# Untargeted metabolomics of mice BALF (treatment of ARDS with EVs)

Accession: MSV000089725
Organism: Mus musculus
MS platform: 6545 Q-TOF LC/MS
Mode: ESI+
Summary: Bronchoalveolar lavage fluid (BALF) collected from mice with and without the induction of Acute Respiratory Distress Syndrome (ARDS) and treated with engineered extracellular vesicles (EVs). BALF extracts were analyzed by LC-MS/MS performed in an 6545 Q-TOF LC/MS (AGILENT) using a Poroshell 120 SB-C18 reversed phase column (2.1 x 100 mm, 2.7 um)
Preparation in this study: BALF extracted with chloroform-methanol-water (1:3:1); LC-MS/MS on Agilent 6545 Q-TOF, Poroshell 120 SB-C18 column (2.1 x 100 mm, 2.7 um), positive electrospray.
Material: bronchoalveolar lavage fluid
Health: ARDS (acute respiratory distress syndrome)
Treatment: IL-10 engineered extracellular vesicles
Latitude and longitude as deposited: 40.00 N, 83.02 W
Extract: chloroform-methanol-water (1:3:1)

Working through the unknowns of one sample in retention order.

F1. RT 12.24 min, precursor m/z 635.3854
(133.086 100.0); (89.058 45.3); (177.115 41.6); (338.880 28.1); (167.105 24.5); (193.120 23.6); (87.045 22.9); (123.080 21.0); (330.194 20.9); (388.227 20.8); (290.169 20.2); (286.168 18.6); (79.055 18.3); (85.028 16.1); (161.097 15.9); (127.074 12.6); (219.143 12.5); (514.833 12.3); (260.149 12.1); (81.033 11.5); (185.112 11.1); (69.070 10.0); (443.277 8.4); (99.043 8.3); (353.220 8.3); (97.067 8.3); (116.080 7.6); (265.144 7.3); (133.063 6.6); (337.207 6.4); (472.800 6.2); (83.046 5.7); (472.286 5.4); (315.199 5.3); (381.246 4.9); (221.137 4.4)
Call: Best ion formula, uncertain: C28H59O15+. A better scan would help confirm this.

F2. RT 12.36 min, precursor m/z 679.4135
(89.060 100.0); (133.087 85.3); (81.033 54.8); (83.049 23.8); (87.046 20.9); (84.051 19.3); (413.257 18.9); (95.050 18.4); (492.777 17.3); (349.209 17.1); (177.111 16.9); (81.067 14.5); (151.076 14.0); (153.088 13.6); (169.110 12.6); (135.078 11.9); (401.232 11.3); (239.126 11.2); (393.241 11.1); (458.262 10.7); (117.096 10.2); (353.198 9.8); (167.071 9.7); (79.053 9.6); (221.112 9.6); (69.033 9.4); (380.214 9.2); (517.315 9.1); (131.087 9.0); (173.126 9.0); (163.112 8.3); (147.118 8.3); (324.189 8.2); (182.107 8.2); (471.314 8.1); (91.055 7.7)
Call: Best ion formula, uncertain: C30H63O16+. This spectrum alone may not be enough to confirm it. Estimated probability 0.53.
Ranked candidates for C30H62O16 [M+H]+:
HO-PEG15-OH, OCCOCCOCCOCCOCCOCCOCCOCCOCCOCCOCCOCCOCCOCCOCCO, p=30%
something else, p=70%
Peak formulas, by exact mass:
69.033 C4H5O+
81.033 C5H5O+
83.049 C5H7O+
89.060 C4H9O2+
91.055 C7H7+
95.050 C6H7O+
131.087 C10H11+
133.087 C6H13O3+
147.118 C11H15+
151.076 C9H11O2+
163.112 C11H15O+
167.071 C9H11O3+
177.111 C8H17O4+
353.198 C19H29O6+
471.314 C22H47O10+

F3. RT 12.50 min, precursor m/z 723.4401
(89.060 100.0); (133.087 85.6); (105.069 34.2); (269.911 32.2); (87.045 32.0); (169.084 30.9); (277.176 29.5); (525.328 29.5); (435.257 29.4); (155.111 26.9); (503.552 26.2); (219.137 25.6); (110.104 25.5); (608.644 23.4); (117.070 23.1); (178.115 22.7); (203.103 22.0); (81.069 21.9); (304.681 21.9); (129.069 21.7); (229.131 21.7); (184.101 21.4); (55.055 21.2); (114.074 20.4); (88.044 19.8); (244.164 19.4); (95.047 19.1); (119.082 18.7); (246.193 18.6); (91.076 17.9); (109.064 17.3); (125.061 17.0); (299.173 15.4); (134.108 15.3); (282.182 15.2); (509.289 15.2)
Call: Best ion formula, uncertain: C32H67O17+. A better scan would help confirm this. Much of the strong signal is not assigned to this ion.

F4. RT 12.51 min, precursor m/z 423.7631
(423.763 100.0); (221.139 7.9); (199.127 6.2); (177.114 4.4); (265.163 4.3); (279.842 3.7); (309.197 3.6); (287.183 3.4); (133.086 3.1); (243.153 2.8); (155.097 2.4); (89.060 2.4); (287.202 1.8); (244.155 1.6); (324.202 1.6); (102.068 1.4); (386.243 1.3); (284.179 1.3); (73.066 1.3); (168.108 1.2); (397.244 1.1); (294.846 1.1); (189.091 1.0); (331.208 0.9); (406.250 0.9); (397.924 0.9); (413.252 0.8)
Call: No annotation.

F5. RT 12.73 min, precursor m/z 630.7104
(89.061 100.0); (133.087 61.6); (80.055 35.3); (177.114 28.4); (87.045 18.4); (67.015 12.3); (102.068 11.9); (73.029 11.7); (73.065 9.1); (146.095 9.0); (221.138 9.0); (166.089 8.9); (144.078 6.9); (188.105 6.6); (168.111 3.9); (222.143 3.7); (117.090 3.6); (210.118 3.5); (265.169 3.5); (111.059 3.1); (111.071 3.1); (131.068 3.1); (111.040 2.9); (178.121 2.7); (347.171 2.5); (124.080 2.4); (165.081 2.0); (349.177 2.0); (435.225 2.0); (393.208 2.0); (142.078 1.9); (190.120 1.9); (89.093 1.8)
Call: Not annotated.

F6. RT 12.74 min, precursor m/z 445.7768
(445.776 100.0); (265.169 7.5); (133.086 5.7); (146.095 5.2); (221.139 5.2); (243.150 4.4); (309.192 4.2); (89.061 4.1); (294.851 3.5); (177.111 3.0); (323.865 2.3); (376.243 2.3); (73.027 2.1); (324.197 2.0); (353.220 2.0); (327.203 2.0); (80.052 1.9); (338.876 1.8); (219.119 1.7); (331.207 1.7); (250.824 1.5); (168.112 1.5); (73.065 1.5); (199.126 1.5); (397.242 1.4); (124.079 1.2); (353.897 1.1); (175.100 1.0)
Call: Unassigned.

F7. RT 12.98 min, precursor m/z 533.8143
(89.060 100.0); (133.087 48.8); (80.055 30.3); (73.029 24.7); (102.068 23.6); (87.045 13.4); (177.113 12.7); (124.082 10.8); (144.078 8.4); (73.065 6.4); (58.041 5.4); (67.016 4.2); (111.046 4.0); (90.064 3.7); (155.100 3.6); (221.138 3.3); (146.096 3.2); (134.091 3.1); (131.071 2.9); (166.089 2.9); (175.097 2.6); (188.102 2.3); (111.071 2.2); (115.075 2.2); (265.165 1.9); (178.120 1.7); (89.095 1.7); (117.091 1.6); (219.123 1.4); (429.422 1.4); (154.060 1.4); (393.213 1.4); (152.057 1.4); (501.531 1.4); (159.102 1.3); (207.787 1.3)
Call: No confident match or formula.

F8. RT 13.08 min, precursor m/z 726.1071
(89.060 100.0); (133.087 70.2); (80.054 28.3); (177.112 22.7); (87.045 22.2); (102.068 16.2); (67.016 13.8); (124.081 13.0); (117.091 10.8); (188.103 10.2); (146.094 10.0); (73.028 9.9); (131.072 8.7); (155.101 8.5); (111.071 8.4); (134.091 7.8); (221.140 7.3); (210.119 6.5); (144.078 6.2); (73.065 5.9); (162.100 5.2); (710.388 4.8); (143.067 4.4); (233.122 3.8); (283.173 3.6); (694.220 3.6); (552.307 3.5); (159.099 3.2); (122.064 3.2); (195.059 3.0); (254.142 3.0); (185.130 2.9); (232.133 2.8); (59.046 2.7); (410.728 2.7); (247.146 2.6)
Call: No annotation.

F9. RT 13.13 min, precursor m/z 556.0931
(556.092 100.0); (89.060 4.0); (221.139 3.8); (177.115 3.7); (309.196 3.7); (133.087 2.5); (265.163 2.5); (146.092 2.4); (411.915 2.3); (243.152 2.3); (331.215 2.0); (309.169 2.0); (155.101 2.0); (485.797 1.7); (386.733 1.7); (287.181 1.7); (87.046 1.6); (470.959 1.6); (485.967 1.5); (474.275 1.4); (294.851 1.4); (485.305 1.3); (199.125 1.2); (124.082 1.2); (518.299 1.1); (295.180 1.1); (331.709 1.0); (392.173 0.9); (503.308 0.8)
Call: No annotation.

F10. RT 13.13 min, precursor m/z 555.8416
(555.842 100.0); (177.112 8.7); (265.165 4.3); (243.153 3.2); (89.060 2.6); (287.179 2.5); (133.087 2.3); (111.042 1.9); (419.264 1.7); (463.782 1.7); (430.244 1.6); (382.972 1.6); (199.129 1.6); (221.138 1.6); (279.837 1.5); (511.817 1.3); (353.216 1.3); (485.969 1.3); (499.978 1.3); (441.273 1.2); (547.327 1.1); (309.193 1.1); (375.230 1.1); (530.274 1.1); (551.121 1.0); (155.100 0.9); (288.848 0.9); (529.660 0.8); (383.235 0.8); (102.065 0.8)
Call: Not annotated.

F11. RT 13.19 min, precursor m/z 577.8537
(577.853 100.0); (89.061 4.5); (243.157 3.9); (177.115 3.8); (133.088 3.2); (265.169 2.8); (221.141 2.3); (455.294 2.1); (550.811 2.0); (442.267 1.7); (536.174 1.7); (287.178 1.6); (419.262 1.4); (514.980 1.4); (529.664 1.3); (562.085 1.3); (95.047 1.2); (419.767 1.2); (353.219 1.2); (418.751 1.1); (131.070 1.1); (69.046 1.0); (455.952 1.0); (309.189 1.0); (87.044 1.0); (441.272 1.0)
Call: No annotation.

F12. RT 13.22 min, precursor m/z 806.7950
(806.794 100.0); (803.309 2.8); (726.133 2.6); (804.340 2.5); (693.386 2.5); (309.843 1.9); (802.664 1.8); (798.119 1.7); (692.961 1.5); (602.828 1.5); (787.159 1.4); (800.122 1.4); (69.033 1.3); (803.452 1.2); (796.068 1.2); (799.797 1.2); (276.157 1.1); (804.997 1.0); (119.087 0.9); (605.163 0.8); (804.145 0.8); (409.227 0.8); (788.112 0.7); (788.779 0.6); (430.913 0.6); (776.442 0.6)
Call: Neutral losses: H2O to 788.779.

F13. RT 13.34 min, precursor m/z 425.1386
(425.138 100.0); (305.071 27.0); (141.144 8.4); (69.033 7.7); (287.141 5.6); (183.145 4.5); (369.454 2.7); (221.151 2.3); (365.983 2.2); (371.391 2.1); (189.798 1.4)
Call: Likely formula C22H26O6 ([M+K]+, ion C22H26KO6+). Another ion of the same compound would help confirm this. Estimated probability 0.79.
Peak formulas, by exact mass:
69.033 C4H5O+
305.071 C21H14K+
425.138 C22H26KO6+ (precursor)

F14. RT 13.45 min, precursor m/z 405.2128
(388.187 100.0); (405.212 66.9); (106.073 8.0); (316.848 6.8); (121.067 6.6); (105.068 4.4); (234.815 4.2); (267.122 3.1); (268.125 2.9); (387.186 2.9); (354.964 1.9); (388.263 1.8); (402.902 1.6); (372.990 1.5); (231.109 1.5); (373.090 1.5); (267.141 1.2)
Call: Neutral losses: NH3 to 388.187. Candidate ion formulas, none certain: C21H27F2N4O2+ 0.21.

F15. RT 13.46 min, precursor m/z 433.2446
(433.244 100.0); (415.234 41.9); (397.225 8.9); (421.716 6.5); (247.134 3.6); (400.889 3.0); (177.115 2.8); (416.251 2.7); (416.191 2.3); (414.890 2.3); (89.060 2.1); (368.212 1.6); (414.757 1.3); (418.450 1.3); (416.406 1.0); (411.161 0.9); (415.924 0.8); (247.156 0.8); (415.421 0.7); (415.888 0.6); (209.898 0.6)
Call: Neutral losses: H2O to 415.234, 2 H2O to 397.225. Candidate ion formulas, none certain: C22H33N4O5+ 0.13.

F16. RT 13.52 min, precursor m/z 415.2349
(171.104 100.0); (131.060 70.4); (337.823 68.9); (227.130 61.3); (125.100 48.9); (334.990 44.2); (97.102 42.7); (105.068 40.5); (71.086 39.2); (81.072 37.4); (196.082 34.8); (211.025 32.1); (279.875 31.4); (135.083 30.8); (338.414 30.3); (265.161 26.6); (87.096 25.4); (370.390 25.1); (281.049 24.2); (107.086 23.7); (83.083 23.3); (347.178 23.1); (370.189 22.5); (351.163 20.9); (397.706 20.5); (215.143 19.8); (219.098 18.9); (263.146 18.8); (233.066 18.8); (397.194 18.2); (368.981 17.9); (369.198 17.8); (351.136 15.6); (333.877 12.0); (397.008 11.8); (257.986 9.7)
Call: No annotation.
